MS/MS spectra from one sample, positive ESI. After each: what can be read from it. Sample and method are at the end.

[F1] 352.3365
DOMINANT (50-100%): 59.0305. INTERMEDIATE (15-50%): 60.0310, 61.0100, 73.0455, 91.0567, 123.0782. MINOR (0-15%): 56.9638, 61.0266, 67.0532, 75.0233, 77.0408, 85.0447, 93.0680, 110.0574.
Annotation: Low-mass fragments fit 67.0532 C5H7+. RT = 1501 s

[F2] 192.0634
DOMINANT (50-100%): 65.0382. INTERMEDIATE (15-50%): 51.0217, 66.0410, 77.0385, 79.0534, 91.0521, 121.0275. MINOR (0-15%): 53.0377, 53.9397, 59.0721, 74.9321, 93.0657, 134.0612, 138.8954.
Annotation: Ion formula probably C10H10NO3+. RT = 1503 s.
Peaks: 51.0217: C4H3+ loss of C6H7NO3; 53.0377: C4H5+ loss of C6H5NO3; 65.0382: C5H5+ loss of C5H5NO3; 77.0385: C6H5+ loss of C4H5NO3; 79.0534: C6H7+ loss of C4H3NO3; 121.0275: C7H5O2+ loss of C3H5NO

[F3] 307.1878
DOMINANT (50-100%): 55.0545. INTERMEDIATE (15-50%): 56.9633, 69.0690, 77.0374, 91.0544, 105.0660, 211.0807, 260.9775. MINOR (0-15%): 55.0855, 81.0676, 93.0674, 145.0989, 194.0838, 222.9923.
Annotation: Ion formula probably C18H27O4+. RT = 1509 s.
Peaks: 55.0545: C4H7+; 69.0690: C5H9+; 77.0374: C6H5+; 91.0544: C7H7+; 145.0989: C11H13+ loss of C7H14O4

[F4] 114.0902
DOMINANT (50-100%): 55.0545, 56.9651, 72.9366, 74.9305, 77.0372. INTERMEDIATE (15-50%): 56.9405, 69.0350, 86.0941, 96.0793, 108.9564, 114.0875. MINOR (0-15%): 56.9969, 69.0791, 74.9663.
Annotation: Likely formula C6H11NO ([M+H]+, ion C6H12NO+). Some main peaks are unassigned, so the spectrum may be mixed. RT = 1522 s

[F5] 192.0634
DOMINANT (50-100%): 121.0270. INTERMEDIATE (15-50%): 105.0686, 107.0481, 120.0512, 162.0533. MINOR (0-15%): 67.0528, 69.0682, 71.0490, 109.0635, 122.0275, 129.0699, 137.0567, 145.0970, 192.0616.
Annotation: Ion formula probably C10H10NO3+. RT = 1531 s.
Peaks: 67.0528: C5H7+ loss of C5H3NO3; 71.0490: C4H7O+ loss of C6H3NO2; 105.0686: C8H9+ loss of C2HNO3; 107.0481: C7H7O+ loss of C3H3NO2; 109.0635: C7H9O+ loss of C3HNO2; 121.0270: C7H5O2+ loss of C3H5NO; 162.0533: C9H8NO2+ loss of CH2O; 192.0616: C10H10NO3+ precursor

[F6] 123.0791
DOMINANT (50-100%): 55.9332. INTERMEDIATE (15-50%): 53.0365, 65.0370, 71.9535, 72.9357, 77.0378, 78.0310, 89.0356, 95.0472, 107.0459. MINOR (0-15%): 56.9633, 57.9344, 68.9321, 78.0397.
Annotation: Likely formula C8H10O ([M+H]+, ion C8H11O+). Some main peaks are unassigned, so the spectrum may be mixed. RT = 1538 s

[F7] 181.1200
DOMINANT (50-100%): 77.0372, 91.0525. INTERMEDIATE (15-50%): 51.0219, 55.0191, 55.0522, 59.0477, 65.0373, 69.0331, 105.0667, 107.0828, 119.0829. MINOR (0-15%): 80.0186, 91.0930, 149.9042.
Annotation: Likely formula C11H16O2 ([M+H]+, ion C11H17O2+). RT = 1546 s.
Peaks: 51.0219: C4H3+ loss of C7H14O2; 59.0477: C3H7O+ loss of C8H10O; 65.0373: C5H5+ loss of C6H12O2; 69.0331: C4H5O+ loss of C7H12O; 77.0372: C6H5+ loss of C5H12O2; 91.0525: C7H7+ loss of C4H10O2

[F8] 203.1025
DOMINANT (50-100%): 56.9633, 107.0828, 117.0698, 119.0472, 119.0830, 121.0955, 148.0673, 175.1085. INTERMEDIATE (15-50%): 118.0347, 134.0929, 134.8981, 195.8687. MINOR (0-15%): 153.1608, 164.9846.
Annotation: Ion formula probably C11H16NaO2+. RT = 1548 s.
Peaks: 117.0698: C9H9+ loss of C2H7NaO2; 119.0472: C8H7O+ loss of C3H9NaO; 175.1085: C10H16NaO+ loss of CO

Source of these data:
Species: Brachypodium distachyon
MS platform: 6520 Quadrupole Time-of-Flight LC/MS
Sample: material: plant growth solution; strain: Bd21 and SBW25
Data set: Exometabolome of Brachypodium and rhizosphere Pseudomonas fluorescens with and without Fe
Tags: Grass, Pseudomonas, Iron deficiency, Phytosiderophore
